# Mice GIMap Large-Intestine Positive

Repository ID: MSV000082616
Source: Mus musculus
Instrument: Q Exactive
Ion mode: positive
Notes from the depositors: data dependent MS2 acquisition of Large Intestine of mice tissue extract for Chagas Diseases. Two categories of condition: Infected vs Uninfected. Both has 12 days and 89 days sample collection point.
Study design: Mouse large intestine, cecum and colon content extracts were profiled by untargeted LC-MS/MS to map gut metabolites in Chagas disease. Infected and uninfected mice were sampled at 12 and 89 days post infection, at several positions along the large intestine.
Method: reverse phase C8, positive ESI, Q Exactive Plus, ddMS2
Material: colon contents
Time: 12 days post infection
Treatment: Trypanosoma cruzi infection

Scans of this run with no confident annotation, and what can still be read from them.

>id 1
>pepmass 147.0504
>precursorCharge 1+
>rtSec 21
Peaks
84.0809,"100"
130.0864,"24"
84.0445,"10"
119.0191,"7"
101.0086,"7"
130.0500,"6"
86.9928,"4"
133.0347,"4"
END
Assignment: Unknown.

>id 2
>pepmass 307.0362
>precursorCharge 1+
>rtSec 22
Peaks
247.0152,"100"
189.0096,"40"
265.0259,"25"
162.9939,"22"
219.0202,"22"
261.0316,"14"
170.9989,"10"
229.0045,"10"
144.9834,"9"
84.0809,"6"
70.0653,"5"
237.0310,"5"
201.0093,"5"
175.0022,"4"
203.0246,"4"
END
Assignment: Tentative formulas, best first: C8H16KN2O6S+, score 0.13. Mass differences fit C2H2O to 265.0259, CH2O2 to 261.0316, C2H4O2 to 247.0152. Low-mass fragments fit 84.0809 C5H10N+.

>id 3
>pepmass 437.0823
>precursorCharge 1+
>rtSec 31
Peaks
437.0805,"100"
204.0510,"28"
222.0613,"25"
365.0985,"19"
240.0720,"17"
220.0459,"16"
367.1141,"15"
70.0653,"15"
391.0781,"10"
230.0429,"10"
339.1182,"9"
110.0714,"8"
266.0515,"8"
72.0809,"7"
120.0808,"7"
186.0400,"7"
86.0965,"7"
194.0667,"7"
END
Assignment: Mass differences fit CH2O2 to 391.0781. Low-mass fragments fit 120.0808 C8H10N+, 110.0714 C5H8N3+, 86.0965 C5H12N+, 72.0809 C4H10N+, 70.0653 C4H8N+. Possible markers: 120.0808 (phenylalanine immonium), 110.0714 (histidine immonium), 86.0965 (leucine or isoleucine immonium).

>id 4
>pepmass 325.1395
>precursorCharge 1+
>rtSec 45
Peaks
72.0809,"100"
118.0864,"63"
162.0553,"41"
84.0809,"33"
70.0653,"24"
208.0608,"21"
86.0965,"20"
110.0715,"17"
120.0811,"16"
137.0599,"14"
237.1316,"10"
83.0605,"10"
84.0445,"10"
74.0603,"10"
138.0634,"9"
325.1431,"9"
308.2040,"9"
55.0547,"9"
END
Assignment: Tentative composition C15H21N2O6+.
Annotated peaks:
- 55.0547 C4H7+
- 70.0653 C4H8N+
- 72.0809 C4H10N+
- 74.0603 C3H8NO+
- 83.0605 C4H7N2+
- 84.0445 C4H6NO+
- 84.0809 C5H10N+
- 86.0965 C5H12N+
- 118.0864 C5H12NO2+
- 120.0811 C8H10N+
- 137.0599 C8H9O2+
- 162.0553 C9H8NO2+
- 208.0608 C10H10NO4+
- 325.1431 precursor

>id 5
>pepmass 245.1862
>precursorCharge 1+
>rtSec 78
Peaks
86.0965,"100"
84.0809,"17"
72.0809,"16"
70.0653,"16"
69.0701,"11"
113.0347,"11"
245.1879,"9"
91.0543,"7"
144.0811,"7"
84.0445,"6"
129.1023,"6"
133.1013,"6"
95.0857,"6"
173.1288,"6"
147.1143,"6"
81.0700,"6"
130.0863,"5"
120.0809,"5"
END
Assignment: [M+H]+ of C12H24N2O3; probably H-Leu-Ile-OH, CCC(C)C(NC(=O)C(N)CC(C)C)C(=O)O or a near isomer.
Ranked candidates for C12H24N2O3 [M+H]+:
- H-Leu-Ile-OH, CCC(C)C(NC(=O)C(N)CC(C)C)C(=O)O: 0.05
- Leucylleucine, CC(C)CC(N)C(=O)NC(CC(C)C)C(=O)O: 0.05
- H-Ile-Leu-OH, CCC(C)C(N)C(=O)NC(CC(C)C)C(=O)O: 0.05
- Isoleucylisoleucine, CCC(C)C(N)C(=O)NC(C(=O)O)C(C)CC: 0.04
- none of these: 0.81
Annotated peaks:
- 69.0701 C5H9+
- 70.0653 C4H8N+
- 72.0809 C4H10N+
- 81.0700 C6H9+
- 84.0445 C4H6NO+
- 84.0809 C5H10N+
- 86.0965 C5H12N+
- 91.0543 C7H7+
- 95.0857 C7H11+
- 113.0347 C4H5N2O2+
- 120.0809 C8H10N+
- 129.1023 C6H13N2O+
- 130.0863 C6H12NO2+
- 133.1013 C10H13+
- 173.1288 C8H17N2O2+ loss of C4H8O
- 245.1879 precursor

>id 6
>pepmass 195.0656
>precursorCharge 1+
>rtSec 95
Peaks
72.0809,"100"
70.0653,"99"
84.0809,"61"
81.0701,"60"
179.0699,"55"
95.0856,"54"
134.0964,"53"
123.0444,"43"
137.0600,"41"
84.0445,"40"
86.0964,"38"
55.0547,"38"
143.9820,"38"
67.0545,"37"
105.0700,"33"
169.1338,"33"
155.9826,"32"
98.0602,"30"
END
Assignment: Low-mass fragments fit 137.0600 C8H9O2+, 123.0444 C7H7O2+, 105.0700 C8H9+, 84.0445 C4H6NO+, 81.0701 C6H9+, 67.0545 C5H7+, 55.0547 C4H7+. Possible markers: 84.0445 (glutamate or glutamine fragment).

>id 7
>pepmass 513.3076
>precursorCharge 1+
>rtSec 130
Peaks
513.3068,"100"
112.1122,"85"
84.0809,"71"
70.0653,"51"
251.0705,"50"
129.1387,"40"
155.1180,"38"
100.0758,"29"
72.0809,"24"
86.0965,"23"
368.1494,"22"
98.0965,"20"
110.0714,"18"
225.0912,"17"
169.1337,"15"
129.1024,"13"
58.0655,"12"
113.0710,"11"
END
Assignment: Tentative composition C28H41N4O5+. This ion alone may not settle the call.
Annotated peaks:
- 58.0655 C3H8N+
- 70.0653 C4H8N+
- 72.0809 C4H10N+
- 84.0809 C5H10N+
- 86.0965 C5H12N+
- 98.0965 C6H12N+
- 100.0758 C5H10NO+
- 110.0714 C5H8N3+
- 112.1122 C7H14N+
- 113.0710 C5H9N2O+
- 129.1024 C6H13N2O+
- 129.1387 C7H17N2+
- 155.1180 C8H15N2O+
- 169.1337 C9H17N2O+
- 225.0912 C15H13O2+
- 251.0705 C16H11O3+
- 368.1494 C21H22NO5+
- 513.3068 precursor

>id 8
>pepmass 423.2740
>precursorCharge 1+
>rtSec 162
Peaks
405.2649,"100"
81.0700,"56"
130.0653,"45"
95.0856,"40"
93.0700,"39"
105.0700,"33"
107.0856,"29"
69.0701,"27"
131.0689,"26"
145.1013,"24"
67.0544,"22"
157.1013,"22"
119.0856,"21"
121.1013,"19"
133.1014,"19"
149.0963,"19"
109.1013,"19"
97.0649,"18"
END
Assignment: Low-mass fragments fit 157.1013 C12H13+, 149.0963 C10H13O+, 145.1013 C11H13+, 133.1014 C10H13+, 130.0653 C9H8N+, 121.1013 C9H13+, 119.0856 C9H11+, 109.1013 C8H13+, 107.0856 C8H11+, 105.0700 C8H9+, 97.0649 C6H9O+, 95.0856 C7H11+, 93.0700 C7H9+, 81.0700 C6H9+, 69.0701 C5H9+, 67.0544 C5H7+. Possible markers: 130.0653 (indole methylene).

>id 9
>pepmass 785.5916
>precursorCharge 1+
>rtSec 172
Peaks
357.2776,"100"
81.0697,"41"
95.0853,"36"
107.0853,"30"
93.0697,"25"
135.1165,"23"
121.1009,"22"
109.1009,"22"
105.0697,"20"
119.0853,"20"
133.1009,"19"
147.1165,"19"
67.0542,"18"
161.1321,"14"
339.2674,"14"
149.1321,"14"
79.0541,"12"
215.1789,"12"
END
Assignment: Ion formula C48H81O8+; adduct and structure open. Likely class: Steroids and steroid derivatives.
Ranked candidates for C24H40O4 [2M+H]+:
- Deoxycholic acid, CC(CCC(=O)O)C1CCC2C3CCC4CC(O)CCC4(C)C3CC(O)C12C: 0.30
- ChenoDeoxyCholic acid, CC(CCC(=O)O)C1CCC2C3C(O)CC4CC(O)CCC4(C)C3CCC12C: 0.04
- none of these: 0.66
Annotated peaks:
- 67.0542 C5H7+
- 79.0541 C6H7+
- 81.0697 C6H9+
- 93.0697 C7H9+
- 95.0853 C7H11+
- 105.0697 C8H9+
- 107.0853 C8H11+
- 109.1009 C8H13+
- 119.0853 C9H11+
- 121.1009 C9H13+
- 133.1009 C10H13+
- 135.1165 C10H15+
- 147.1165 C11H15+
- 149.1321 C11H17+
- 161.1321 C12H17+
- 215.1789 C16H23+
- 339.2674 C24H35O+

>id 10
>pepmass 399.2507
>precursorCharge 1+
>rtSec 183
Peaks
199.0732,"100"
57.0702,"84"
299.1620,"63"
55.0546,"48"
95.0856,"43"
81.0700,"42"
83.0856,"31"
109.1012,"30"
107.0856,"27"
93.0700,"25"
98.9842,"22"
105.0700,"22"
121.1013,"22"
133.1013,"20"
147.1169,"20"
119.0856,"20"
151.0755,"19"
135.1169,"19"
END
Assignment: Tentatively Tri(butoxyethyl)phosphate, CCCCOCCOP(=O)(OCCOCCCC)OCCOCCCC (C18H39O7P, [M+H]+).
Ranked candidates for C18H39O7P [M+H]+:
- Tri(butoxyethyl)phosphate, CCCCOCCOP(=O)(OCCOCCCC)OCCOCCCC: 0.66
- tris[2-(2-methylpropoxy)ethyl] phosphate, CC(C)COCCOP(=O)(OCCOCC(C)C)OCCOCC(C)C: 0.03
- tris(2-butan-2-yloxyethyl) phosphate, CCC(C)OCCOP(=O)(OCCOC(C)CC)OCCOC(C)CC: 0.03
- none of these: 0.28
Annotated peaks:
- 55.0546 C4H7+
- 57.0702 C4H9+
- 81.0700 C6H9+
- 83.0856 C6H11+
- 93.0700 C7H9+
- 95.0856 C7H11+
- 98.9842 H4O4P+
- 105.0700 C8H9+
- 107.0856 C8H11+
- 109.1012 C8H13+
- 119.0856 C9H11+
- 121.1013 C9H13+
- 133.1013 C10H13+
- 135.1169 C10H15+
- 147.1169 C11H15+
- 151.0755 C9H11O2+
- 199.0732 C6H16O5P+
- 299.1620 C12H28O6P+

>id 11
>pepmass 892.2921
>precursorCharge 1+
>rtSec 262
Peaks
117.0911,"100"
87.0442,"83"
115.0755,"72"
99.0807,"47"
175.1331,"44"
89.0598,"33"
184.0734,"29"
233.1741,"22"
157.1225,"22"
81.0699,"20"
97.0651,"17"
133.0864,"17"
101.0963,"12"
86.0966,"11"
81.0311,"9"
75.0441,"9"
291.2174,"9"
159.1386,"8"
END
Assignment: Low-mass fragments fit 159.1386 C9H19O2+, 157.1225 C9H17O2+, 133.0864 C6H13O3+, 117.0911 C6H13O2+, 115.0755 C6H11O2+, 101.0963 C6H13O+, 99.0807 C6H11O+, 97.0651 C6H9O+, 89.0598 C4H9O2+, 87.0442 C4H7O2+, 86.0966 C5H12N+, 81.0699 C6H9+, 75.0441 C3H7O2+. Possible markers: 133.0864 (polyethylene glycol unit), 89.0598 (polyethylene glycol unit).

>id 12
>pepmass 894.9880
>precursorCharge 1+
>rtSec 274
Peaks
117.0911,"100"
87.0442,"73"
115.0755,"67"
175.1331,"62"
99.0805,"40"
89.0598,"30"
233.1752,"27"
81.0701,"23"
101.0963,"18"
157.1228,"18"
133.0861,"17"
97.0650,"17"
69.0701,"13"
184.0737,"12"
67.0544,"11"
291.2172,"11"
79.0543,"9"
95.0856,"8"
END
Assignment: Low-mass fragments fit 157.1228 C9H17O2+, 133.0861 C6H13O3+, 117.0911 C6H13O2+, 115.0755 C6H11O2+, 101.0963 C6H13O+, 99.0805 C6H11O+, 97.0650 C6H9O+, 95.0856 C7H11+, 89.0598 C4H9O2+, 87.0442 C4H7O2+, 81.0701 C6H9+, 79.0543 C6H7+, 69.0701 C5H9+, 67.0544 C5H7+. Possible markers: 133.0861 (polyethylene glycol unit), 89.0598 (polyethylene glycol unit).

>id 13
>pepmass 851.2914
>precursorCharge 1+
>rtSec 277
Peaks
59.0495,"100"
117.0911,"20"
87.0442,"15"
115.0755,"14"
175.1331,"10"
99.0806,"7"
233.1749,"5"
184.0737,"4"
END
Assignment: Low-mass fragments fit 117.0911 C6H13O2+, 115.0755 C6H11O2+, 99.0806 C6H11O+, 87.0442 C4H7O2+, 59.0495 C3H7O+.

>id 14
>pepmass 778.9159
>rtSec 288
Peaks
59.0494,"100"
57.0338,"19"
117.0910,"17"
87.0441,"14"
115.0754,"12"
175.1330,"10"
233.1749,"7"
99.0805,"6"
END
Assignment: Low-mass fragments fit 117.0910 C6H13O2+, 115.0754 C6H11O2+, 99.0805 C6H11O+, 87.0441 C4H7O2+, 59.0494 C3H7O+, 57.0338 C3H5O+.

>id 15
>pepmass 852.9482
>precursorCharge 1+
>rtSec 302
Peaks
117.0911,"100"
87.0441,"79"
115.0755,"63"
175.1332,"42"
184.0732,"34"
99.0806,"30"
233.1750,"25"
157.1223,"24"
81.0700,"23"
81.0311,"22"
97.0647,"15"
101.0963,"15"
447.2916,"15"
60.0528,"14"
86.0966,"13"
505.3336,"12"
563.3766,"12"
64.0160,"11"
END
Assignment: Low-mass fragments fit 157.1223 C9H17O2+, 117.0911 C6H13O2+, 115.0755 C6H11O2+, 101.0963 C6H13O+, 99.0806 C6H11O+, 97.0647 C6H9O+, 87.0441 C4H7O2+, 86.0966 C5H12N+, 81.0700 C6H9+.
